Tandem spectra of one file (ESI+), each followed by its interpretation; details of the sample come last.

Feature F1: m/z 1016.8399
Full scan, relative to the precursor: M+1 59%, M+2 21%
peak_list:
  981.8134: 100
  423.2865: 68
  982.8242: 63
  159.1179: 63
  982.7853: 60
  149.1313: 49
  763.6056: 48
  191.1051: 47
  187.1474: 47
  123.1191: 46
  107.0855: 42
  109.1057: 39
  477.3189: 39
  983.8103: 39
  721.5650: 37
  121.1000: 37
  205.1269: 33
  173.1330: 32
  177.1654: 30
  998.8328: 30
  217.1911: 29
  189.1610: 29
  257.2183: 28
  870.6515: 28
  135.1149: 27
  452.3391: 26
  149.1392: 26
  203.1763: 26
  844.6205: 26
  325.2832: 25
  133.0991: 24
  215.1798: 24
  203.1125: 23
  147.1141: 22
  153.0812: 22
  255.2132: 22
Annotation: Best ion formula, uncertain: C62H115NO7P+. tR 8.1 min. Collision energy 20.

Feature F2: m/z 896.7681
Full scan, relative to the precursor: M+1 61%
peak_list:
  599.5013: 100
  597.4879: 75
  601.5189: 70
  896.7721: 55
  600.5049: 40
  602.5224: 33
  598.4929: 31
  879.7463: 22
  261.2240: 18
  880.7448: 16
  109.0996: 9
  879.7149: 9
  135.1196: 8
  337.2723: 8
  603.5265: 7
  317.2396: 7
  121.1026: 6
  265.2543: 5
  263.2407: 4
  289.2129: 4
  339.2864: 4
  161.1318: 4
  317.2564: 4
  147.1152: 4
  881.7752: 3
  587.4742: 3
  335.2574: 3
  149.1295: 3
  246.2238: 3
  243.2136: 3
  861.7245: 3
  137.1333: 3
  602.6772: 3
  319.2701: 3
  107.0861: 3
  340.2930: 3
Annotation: Ion formula C57H102NO6+; adduct and structure open. Class: Glycerolipids. (p = 1.00). tR 8.1 min. Collision energy 20.
Fragment ions: 896.7721 = C57H102NO6+ precursor; 880.7448 = C56H98NO6+; 879.7463 = C57H99O6+; 601.5189 = C39H69O4+; 597.4879 = C39H65O4+; 265.2543 = C18H33O+; 261.2240 = C18H29O+

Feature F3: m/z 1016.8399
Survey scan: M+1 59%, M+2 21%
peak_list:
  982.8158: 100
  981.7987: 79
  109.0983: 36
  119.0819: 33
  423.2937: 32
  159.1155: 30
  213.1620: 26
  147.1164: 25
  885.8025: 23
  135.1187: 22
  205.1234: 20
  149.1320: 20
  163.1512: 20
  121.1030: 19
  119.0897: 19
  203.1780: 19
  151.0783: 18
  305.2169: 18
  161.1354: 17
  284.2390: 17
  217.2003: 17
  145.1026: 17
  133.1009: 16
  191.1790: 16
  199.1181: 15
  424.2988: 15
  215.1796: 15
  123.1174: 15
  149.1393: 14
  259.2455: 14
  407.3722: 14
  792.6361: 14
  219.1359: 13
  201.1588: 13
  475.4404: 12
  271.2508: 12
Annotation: Small ions: 149.1393 C5H17N4O+, 145.1026 C11H13+, 123.1174 C9H15+. tR 8.1 min. Collision energy 20.

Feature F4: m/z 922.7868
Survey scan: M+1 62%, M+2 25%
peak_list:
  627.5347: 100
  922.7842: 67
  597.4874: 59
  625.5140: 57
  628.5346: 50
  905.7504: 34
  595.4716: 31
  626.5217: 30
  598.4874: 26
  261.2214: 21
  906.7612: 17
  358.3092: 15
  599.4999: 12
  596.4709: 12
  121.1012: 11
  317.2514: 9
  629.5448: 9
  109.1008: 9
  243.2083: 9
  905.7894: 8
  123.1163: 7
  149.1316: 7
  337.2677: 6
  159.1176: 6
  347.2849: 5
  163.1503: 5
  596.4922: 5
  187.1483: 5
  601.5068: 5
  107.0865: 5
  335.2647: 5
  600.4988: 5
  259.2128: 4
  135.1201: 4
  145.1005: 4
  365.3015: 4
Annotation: Ion formula C59H104NO6+; adduct and structure open. Class: Glycerolipids. A better scan would help confirm this. (p = 0.97). tR 8.2 min. Collision energy 20.
Fragment ions: 922.7842 = C59H104NO6+ precursor; 906.7612 = C58H100NO6+; 628.5346 = C40H70NO4+; 627.5347 = C41H71O4+; 600.4988 = C38H66NO4+; 598.4874 = C38H64NO4+; 597.4874 = C39H65O4+; 596.4922 = C35H66NO6+; 596.4709 = C38H62NO4+; 595.4716 = C39H63O4+; 261.2214 = C18H29O+; 187.1483 = C14H19+; 159.1176 = C12H15+; 123.1163 = C9H15+; 109.1008 = C8H13+; 107.0865 = C8H11+

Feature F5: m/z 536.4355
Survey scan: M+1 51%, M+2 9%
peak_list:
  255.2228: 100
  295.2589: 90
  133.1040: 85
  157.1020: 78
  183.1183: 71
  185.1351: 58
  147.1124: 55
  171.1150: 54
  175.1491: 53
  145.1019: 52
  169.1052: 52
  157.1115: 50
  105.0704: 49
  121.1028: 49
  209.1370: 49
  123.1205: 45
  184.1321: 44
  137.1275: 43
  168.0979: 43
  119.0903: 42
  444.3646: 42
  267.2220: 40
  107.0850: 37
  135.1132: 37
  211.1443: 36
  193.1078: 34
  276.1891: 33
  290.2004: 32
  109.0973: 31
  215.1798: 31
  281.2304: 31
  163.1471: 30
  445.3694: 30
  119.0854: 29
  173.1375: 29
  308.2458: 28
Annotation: Small ions: 157.1020 C12H13+, 147.1124 C6H15N2O2+, 145.1019 C11H13+, 119.0854 C9H11+, 105.0704 C8H9+. tR 8.1 min. Collision energy 20.

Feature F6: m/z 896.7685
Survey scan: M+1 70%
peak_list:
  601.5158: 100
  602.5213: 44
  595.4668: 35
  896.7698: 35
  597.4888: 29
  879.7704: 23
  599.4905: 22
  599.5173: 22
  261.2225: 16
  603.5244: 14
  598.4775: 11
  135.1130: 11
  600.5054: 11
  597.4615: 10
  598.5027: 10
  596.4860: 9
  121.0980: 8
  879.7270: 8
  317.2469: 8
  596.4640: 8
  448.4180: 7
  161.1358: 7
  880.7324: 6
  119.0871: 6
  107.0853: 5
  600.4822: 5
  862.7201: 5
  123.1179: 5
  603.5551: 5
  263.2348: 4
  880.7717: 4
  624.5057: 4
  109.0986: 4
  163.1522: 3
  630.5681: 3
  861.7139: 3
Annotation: Ion formula C57H102NO6+; adduct and structure open. A better scan would help confirm this. tR 8.2 min. Collision energy 20.

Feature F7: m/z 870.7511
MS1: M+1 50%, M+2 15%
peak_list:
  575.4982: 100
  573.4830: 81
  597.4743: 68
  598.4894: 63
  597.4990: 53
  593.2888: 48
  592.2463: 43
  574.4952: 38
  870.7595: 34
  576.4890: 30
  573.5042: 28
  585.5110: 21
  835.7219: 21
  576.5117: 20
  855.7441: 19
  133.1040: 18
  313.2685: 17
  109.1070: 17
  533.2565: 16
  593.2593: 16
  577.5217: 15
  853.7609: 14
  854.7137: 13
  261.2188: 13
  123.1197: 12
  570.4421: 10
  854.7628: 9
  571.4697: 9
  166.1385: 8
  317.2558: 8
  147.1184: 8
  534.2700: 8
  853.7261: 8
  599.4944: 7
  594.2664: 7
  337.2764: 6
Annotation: Ion formula C55H100NO6+; adduct and structure open. tR 8.1 min. Collision energy 20.

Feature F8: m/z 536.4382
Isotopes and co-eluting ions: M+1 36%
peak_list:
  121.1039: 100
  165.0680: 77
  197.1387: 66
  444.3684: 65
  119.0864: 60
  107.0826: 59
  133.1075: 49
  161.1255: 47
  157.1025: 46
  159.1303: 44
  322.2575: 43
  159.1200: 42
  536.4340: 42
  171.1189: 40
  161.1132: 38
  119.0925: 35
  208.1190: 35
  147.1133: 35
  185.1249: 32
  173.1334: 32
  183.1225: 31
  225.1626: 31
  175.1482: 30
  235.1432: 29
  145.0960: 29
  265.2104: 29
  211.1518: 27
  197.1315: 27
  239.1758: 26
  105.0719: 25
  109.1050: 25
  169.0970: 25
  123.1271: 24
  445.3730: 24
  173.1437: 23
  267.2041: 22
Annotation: Small ions: 173.1334 C13H17+, 157.1025 C12H13+, 147.1133 C6H15N2O2+, 119.0864 C9H11+. tR 8.2 min. Collision energy 20.

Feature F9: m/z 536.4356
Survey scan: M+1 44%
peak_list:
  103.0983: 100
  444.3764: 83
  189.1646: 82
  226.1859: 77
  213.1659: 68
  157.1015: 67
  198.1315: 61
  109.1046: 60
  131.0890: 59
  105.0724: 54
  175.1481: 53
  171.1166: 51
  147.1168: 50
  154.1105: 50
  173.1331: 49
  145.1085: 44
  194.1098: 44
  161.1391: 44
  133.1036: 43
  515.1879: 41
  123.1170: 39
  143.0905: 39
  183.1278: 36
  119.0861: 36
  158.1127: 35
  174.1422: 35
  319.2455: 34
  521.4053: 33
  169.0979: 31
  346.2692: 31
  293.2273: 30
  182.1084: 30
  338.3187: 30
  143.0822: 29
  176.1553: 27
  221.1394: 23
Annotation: Small ions: 173.1331 C13H17+, 157.1015 C12H13+, 145.1085 C5H13N4O+, 123.1170 C9H15+, 119.0861 C9H11+, 103.0983 C3H11N4+. tR 8.1 min. Collision energy 20.

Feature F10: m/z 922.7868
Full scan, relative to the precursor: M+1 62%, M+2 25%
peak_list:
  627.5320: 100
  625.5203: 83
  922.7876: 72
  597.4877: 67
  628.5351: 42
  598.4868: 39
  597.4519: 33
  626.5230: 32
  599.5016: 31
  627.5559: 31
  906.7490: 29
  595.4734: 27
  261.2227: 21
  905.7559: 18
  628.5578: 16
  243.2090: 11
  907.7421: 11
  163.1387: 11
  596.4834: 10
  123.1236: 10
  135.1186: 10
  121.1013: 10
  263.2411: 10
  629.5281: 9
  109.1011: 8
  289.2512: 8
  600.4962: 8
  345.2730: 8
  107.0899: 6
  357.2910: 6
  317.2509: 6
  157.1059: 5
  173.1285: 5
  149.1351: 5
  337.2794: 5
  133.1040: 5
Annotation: Ion formula C59H104NO6+; adduct and structure open. Class: Glycerolipids. (p = 0.99). tR 8.2 min. Collision energy 20.
Fragment ions: 922.7876 = C59H104NO6+ precursor; 628.5578 = C37H74NO6+; 627.5559 = C38H75O6+; 625.5203 = C41H69O4+; 598.4868 = C38H64NO4+; 597.4877 = C39H65O4+; 597.4519 = C38H61O5+; 596.4834 = C39H64O4+•; 595.4734 = C39H63O4+; 317.2509 = C21H33O2+; 261.2227 = C18H29O+; 109.1011 = C8H13+

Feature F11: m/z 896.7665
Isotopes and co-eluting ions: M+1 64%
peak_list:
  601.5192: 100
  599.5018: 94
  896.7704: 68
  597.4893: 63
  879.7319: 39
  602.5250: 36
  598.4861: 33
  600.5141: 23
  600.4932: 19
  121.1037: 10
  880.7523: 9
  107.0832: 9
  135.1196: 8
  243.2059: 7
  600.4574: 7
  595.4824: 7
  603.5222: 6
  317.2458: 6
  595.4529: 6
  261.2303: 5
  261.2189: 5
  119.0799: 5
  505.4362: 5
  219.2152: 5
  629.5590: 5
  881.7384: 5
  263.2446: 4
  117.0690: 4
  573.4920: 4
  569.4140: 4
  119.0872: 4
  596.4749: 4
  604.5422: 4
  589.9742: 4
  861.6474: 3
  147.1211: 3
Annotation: Ion formula C57H102NO6+; adduct and structure open. Class: Glycerolipids. A better scan would help confirm this. (p = 0.97). tR 8.1 min. Collision energy 20.
Fragment ions: 896.7704 = C57H102NO6+ precursor; 601.5192 = C39H69O4+; 600.5141 = C39H68O4+•; 599.5018 = C39H67O4+; 598.4861 = C38H64NO4+; 597.4893 = C39H65O4+; 573.4920 = C37H65O4+

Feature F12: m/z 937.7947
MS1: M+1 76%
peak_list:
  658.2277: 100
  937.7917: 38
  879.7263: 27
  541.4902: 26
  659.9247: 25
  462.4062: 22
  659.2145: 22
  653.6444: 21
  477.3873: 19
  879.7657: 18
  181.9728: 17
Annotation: Ion formula C59H105N2O6+; adduct and structure open. This ion alone may not settle the call. (p = 0.97). tR 8.1 min. Collision energy 20.
Fragment ions: 937.7917 = C59H105N2O6+ precursor; 879.7657 = C57H101NO5+•; 879.7263 = C55H95N2O6+; 653.6444 = C42H85O4+; 541.4902 = C36H63NO2+•; 477.3873 = C32H49N2O+

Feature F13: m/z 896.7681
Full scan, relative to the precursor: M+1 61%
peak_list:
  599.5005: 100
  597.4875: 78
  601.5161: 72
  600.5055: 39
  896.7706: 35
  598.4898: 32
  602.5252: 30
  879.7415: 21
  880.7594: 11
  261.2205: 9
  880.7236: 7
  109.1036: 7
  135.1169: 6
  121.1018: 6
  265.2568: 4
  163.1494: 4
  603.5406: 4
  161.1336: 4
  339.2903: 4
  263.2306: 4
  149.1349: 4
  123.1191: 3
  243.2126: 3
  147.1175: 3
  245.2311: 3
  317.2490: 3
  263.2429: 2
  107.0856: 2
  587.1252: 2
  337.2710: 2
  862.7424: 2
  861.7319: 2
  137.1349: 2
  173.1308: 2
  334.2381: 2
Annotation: Ion formula C57H102NO6+; adduct and structure open. Class: Glycerolipids. (p = 1.00). tR 8.1 min. Collision energy 20.
Fragment ions: 896.7706 = C57H102NO6+ precursor; 880.7594 = C57H100O6+•; 879.7415 = C57H99O6+; 602.5252 = C39H70O4+•; 597.4875 = C39H65O4+

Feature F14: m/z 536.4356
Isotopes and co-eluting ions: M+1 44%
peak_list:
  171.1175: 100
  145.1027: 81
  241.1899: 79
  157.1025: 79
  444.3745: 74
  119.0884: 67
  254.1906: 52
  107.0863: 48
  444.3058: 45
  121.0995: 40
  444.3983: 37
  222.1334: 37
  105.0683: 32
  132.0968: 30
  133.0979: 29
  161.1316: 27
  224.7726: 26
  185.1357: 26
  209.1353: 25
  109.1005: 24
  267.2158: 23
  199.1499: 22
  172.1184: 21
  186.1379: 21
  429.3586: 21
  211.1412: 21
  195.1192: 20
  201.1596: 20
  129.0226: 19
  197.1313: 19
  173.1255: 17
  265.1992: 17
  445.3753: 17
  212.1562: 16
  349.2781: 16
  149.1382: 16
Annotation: Small ions: 171.1175 C13H15+, 157.1025 C12H13+, 145.1027 C11H13+, 107.0863 C8H11+. tR 8.1 min. Collision energy 20.

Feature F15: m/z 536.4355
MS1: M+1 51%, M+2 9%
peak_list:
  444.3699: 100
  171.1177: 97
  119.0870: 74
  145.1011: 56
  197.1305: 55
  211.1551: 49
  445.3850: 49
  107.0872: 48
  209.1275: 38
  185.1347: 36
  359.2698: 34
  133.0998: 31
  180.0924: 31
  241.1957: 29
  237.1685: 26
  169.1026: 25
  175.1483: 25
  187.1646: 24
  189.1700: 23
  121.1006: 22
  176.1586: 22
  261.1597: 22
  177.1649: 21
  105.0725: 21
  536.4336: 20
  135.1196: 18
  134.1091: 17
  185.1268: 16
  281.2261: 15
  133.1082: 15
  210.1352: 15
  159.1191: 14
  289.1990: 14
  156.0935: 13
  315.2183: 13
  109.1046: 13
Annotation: Small ions: 171.1177 C13H15+, 169.1026 C13H13+, 119.0870 C9H11+. tR 8.1 min. Collision energy 20.

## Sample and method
Listed for the study as a whole: Arabidopsis thaliana, Oryza sativa, Solanum melongena, blank sample
Acquired on: Waters XEVO-G2QTOF
Data set: A lipidome atlas in MS-DIAL 4 (Plants study)
Accession: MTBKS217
